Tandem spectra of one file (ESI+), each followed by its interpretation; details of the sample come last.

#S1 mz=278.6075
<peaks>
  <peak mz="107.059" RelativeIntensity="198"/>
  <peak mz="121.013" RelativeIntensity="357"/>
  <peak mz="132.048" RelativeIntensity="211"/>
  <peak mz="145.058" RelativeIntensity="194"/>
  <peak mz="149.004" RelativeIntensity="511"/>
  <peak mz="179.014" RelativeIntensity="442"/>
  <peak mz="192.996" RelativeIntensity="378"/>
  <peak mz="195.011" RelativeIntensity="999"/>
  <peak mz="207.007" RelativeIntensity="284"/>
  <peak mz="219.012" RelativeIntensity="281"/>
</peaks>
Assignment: No confident match or formula. Observed at 2.7 min.

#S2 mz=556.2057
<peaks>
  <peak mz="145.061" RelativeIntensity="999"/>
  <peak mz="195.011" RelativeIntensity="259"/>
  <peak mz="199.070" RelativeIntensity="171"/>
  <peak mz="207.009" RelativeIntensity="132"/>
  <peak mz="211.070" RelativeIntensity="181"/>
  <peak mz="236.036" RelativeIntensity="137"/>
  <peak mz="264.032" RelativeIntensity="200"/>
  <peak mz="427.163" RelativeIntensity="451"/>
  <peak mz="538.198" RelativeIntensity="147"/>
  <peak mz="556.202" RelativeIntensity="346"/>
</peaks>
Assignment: Neutral losses: H2O to 538.198, C5H7NO3 to 427.163. Observed at 2.7 min.

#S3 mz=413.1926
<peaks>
  <peak mz="117.035" RelativeIntensity="176"/>
  <peak mz="151.075" RelativeIntensity="103" label="C9H11O2+"/>
  <peak mz="163.039" RelativeIntensity="999" label="C9H7O3+"/>
  <peak mz="163.184" RelativeIntensity="112"/>
  <peak mz="164.042" RelativeIntensity="127"/>
  <peak mz="194.100" RelativeIntensity="119"/>
  <peak mz="225.123" RelativeIntensity="132" label="C11H17N2O3+"/>
  <peak mz="271.209" RelativeIntensity="108"/>
  <peak mz="306.981" RelativeIntensity="101"/>
  <peak mz="348.886" RelativeIntensity="119"/>
</peaks>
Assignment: Likely formula C19H28N2O8 ([M+H]+, ion C19H29N2O8+). This scan alone may not settle the call. Estimated probability 0.88. Observed at 2.9 min.
Candidates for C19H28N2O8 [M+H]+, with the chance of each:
  O=C(C=Cc1ccc(O)c(O)c1)NCCCCNCC(=O)C(O)C(O)C(O)CO (in silico): 13%
  none of these: 87%

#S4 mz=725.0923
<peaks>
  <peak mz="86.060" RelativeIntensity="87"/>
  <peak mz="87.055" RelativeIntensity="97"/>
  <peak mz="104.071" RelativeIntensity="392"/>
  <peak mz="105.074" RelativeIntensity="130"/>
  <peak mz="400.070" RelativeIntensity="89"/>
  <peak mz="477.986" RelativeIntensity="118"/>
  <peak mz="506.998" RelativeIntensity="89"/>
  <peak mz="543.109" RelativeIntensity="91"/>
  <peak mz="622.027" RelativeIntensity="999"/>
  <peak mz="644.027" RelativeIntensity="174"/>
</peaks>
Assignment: Fragments with one fitting formula: 104.071 C4H10NO2+, 87.055 C3H7N2O+, 86.060 C4H8NO+. Observed at 3.0 min.

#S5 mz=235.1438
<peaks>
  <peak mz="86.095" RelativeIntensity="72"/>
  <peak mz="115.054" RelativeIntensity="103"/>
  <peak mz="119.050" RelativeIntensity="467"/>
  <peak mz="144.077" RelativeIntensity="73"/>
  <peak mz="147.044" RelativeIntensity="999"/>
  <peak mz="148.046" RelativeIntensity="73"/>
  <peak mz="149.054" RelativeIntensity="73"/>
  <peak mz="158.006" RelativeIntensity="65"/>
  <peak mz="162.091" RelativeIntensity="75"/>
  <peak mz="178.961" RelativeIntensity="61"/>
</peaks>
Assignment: Best ion formula, uncertain: C11H20N2NaO2+. Another ion of the same compound would help confirm this. Much of the strong signal is not assigned to this ion. Observed at 3.2 min.

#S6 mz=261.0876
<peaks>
  <peak mz="115.055" RelativeIntensity="92" label="C9H7+"/>
  <peak mz="118.064" RelativeIntensity="37"/>
  <peak mz="140.048" RelativeIntensity="39"/>
  <peak mz="142.066" RelativeIntensity="239" label="C10H8N+"/>
  <peak mz="143.069" RelativeIntensity="32"/>
  <peak mz="145.074" RelativeIntensity="49"/>
  <peak mz="170.060" RelativeIntensity="999" label="C11H8NO+ (C2H5NO3 lost)"/>
  <peak mz="171.062" RelativeIntensity="132"/>
  <peak mz="188.070" RelativeIntensity="191" label="C11H10NO2+ (C2H3NO2 lost)"/>
  <peak mz="189.070" RelativeIntensity="32"/>
</peaks>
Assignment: [M+H]+ of C13H12N2O4; best candidate, uncertain: O=C(O)C1Cc2c([nH]c3ccccc23)C(C(=O)O)N1. Estimated probability 0.58. Observed at 3.2 min.
Candidates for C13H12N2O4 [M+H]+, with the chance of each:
  O=C(O)C1Cc2c([nH]c3ccccc23)C(C(=O)O)N1: 58%
  none of these: 42%

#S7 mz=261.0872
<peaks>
  <peak mz="115.054" RelativeIntensity="173" label="C9H7+"/>
  <peak mz="115.081" RelativeIntensity="38"/>
  <peak mz="116.048" RelativeIntensity="56" label="C8H6N+"/>
  <peak mz="120.014" RelativeIntensity="42"/>
  <peak mz="142.065" RelativeIntensity="300" label="C10H8N+"/>
  <peak mz="170.060" RelativeIntensity="999" label="C11H8NO+ (C2H5NO3 lost)"/>
  <peak mz="170.114" RelativeIntensity="37"/>
  <peak mz="171.064" RelativeIntensity="147"/>
  <peak mz="188.070" RelativeIntensity="236" label="C11H10NO2+ (C2H3NO2 lost)"/>
  <peak mz="189.076" RelativeIntensity="57"/>
</peaks>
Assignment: [M+H]+ of C13H12N2O4; best candidate, uncertain: O=C(O)C1Cc2c([nH]c3ccccc23)C(C(=O)O)N1. Estimated probability 0.55. Observed at 3.3 min.
Candidates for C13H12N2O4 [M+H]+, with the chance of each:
  O=C(O)C1Cc2c([nH]c3ccccc23)C(C(=O)O)N1: 55%
  none of these: 45%

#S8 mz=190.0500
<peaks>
  <peak mz="89.038" RelativeIntensity="134" label="C7H5+"/>
  <peak mz="90.070" RelativeIntensity="31"/>
  <peak mz="116.049" RelativeIntensity="501" label="C8H6N+ (C2H2O3 lost)"/>
  <peak mz="117.032" RelativeIntensity="35"/>
  <peak mz="117.052" RelativeIntensity="135"/>
  <peak mz="144.044" RelativeIntensity="756" label="C9H6NO+ (CH2O2 lost)"/>
  <peak mz="145.048" RelativeIntensity="104"/>
  <peak mz="162.055" RelativeIntensity="999" label="C9H8NO2+ (CO lost)"/>
  <peak mz="163.059" RelativeIntensity="135"/>
  <peak mz="164.057" RelativeIntensity="28"/>
</peaks>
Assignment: [M+H]+ of C10H7NO3, probably Kynurenic acid, O=C(O)c1cc(=O)c2ccccc2[nH]1. Likely class: Quinolines and derivatives. This scan alone may not settle the call. Estimated probability 0.83. Observed at 3.4 min.
Candidates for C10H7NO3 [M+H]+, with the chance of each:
  Kynurenic acid, O=C(O)c1cc(=O)c2ccccc2[nH]1: 83%
  none of these: 17%

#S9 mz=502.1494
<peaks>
  <peak mz="125.061" RelativeIntensity="151"/>
  <peak mz="130.048" RelativeIntensity="140"/>
  <peak mz="153.055" RelativeIntensity="999" label="C8H9O3+"/>
  <peak mz="154.058" RelativeIntensity="207"/>
  <peak mz="162.022" RelativeIntensity="340" label="C5H8NO3S+"/>
  <peak mz="179.049" RelativeIntensity="438"/>
  <peak mz="195.030" RelativeIntensity="160" label="C9H7O5+"/>
  <peak mz="195.065" RelativeIntensity="756" label="C10H11O4+"/>
  <peak mz="233.059" RelativeIntensity="377"/>
  <peak mz="308.089" RelativeIntensity="256"/>
</peaks>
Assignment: Best ion formula, uncertain: C20H28N3O10S+. Likely class: Carboxylic acids and derivatives. Estimated probability 0.89. Observed at 3.4 min.

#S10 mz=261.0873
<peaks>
  <peak mz="115.054" RelativeIntensity="71" label="C9H7+"/>
  <peak mz="118.064" RelativeIntensity="47"/>
  <peak mz="142.065" RelativeIntensity="270" label="C10H8N+"/>
  <peak mz="143.069" RelativeIntensity="24"/>
  <peak mz="145.076" RelativeIntensity="32"/>
  <peak mz="170.060" RelativeIntensity="999" label="C11H8NO+ (C2H5NO3 lost)"/>
  <peak mz="171.064" RelativeIntensity="131"/>
  <peak mz="188.070" RelativeIntensity="195" label="C11H10NO2+ (C2H3NO2 lost)"/>
  <peak mz="189.073" RelativeIntensity="28"/>
</peaks>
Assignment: [M+H]+ of C13H12N2O4; best candidate, uncertain: O=C(O)C1Cc2c([nH]c3ccccc23)C(C(=O)O)N1. Estimated probability 0.59. Observed at 3.6 min.
Candidates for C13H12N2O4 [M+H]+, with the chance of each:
  O=C(O)C1Cc2c([nH]c3ccccc23)C(C(=O)O)N1: 59%
  none of these: 41%

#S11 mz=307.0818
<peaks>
  <peak mz="138.018" RelativeIntensity="430"/>
  <peak mz="139.038" RelativeIntensity="999" label="C7H7O3+"/>
  <peak mz="149.023" RelativeIntensity="443" label="C8H5O3+"/>
  <peak mz="156.029" RelativeIntensity="337"/>
  <peak mz="167.035" RelativeIntensity="450" label="C8H7O4+"/>
  <peak mz="195.063" RelativeIntensity="227" label="C10H11O4+"/>
  <peak mz="206.081" RelativeIntensity="417"/>
  <peak mz="223.061" RelativeIntensity="677" label="C11H11O5+ (C4H4O2 lost)"/>
  <peak mz="224.091" RelativeIntensity="296"/>
  <peak mz="261.078" RelativeIntensity="208"/>
</peaks>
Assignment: Likely formula C15H14O7 ([M+H]+, ion C15H15O7+). This scan alone may not settle the call. Estimated probability 0.91. Observed at 3.8 min.
Candidates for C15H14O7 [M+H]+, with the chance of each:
  COC(=O)c1cc(CC(=O)c2c(O)cc(O)cc2O)c(C)o1: 6%
  Epigallocatechin, Oc1cc(O)c2c(c1)OC(c1cc(O)c(O)c(O)c1)C(O)C2: 4%
  none of these: 90%

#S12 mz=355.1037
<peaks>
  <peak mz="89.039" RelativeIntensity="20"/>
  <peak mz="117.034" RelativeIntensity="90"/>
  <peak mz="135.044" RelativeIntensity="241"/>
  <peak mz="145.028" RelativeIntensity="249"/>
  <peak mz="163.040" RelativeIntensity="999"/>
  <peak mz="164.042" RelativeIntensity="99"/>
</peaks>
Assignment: Ion formula C16H19O9+; adduct and structure open. This scan alone may not settle the call. Observed at 3.9 min.

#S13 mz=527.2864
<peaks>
  <peak mz="163.038" RelativeIntensity="340" label="C9H7O3+"/>
  <peak mz="165.019" RelativeIntensity="226" label="C8H5O4+"/>
  <peak mz="167.034" RelativeIntensity="999"/>
  <peak mz="168.036" RelativeIntensity="137"/>
  <peak mz="220.097" RelativeIntensity="517" label="C12H14NO3+"/>
  <peak mz="288.062" RelativeIntensity="242" label="C13H10N3O5+"/>
  <peak mz="291.170" RelativeIntensity="243" label="C16H23N2O3+"/>
  <peak mz="315.049" RelativeIntensity="163"/>
  <peak mz="317.066" RelativeIntensity="512"/>
  <peak mz="347.076" RelativeIntensity="505"/>
</peaks>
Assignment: Likely formula C28H38N4O6 ([M+H]+, ion C28H39N4O6+). This scan alone may not settle the call. Estimated probability 0.84. Observed at 4.0 min.
Candidates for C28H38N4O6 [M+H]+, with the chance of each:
  O=C(C=Cc1ccc(O)c(O)c1)NCCCNCCCCNCCCNC(=O)C=Cc1ccc(O)c(O)c1: 38%
  NCCCN(CCCCN(CCCN)C(=O)C=Cc1ccc(O)c(O)c1)C(=O)C=Cc1ccc(O)c(O)c1: 14%
  none of these: 48%

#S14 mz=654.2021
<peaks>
  <peak mz="119.049" RelativeIntensity="26"/>
  <peak mz="124.039" RelativeIntensity="77" label="C6H6NO2+"/>
  <peak mz="147.044" RelativeIntensity="64" label="C9H7O2+"/>
  <peak mz="175.039" RelativeIntensity="274" label="C10H7O3+"/>
  <peak mz="176.042" RelativeIntensity="31"/>
  <peak mz="207.066" RelativeIntensity="999" label="C11H11O4+"/>
  <peak mz="208.069" RelativeIntensity="119"/>
  <peak mz="351.108" RelativeIntensity="69" label="C17H19O8+"/>
</peaks>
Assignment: Best ion formula, uncertain: C29H36NO16+. Estimated probability 0.69. Observed at 4.1 min.

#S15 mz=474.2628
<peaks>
  <peak mz="123.044" RelativeIntensity="149" label="C7H7O2+ (*Cc1ccc(O)c(O)c1)"/>
  <peak mz="165.055" RelativeIntensity="194" label="C9H9O3+ (*C(=O)CCc1ccc(O)c(O)c1)"/>
  <peak mz="222.114" RelativeIntensity="999"/>
  <peak mz="223.116" RelativeIntensity="189"/>
  <peak mz="236.129" RelativeIntensity="128" label="C13H18NO3+ (*CCCCNC(=O)CCc1ccc(O)c(O)c1)"/>
  <peak mz="293.186" RelativeIntensity="50" label="C16H25N2O3+"/>
  <peak mz="310.212" RelativeIntensity="31"/>
  <peak mz="456.249" RelativeIntensity="28"/>
  <peak mz="457.235" RelativeIntensity="38"/>
  <peak mz="474.261" RelativeIntensity="498" label="C25H36N3O6+ (precursor)"/>
</peaks>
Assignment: [M+H]+ of C25H35N3O6, probably Di-dihydrocaffeoyl spermidine, O=C(CCc1ccc(O)c(O)c1)NCCCCNCCCNC(=O)CCc1ccc(O)c(O)c1. Likely class: Phenols. Estimated probability 0.80. Observed at 4.2 min.
Candidates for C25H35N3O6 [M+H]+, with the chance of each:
  Di-dihydrocaffeoyl spermidine, O=C(CCc1ccc(O)c(O)c1)NCCCCNCCCNC(=O)CCc1ccc(O)c(O)c1: 80%
  NCCCCN(CCCNC(=O)CCc1ccc(O)c(O)c1)C(=O)CCc1ccc(O)c(O)c1: 6%
  NCCCNCCCCN(C(=O)CCc1ccc(O)c(O)c1)C(=O)CCc1ccc(O)c(O)c1: 3%
  NCCCN(CCCCNC(=O)CCc1ccc(O)c(O)c1)C(=O)CCc1ccc(O)c(O)c1: 3%
  none of these: 8%

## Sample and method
Species: Solanum tuberosum
Instrument: maXis Impact
Flesh color: Purple
Strain: Purple Majesty
Method: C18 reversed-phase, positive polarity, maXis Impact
Treatment: Microwaved
Material: potato tuber
Data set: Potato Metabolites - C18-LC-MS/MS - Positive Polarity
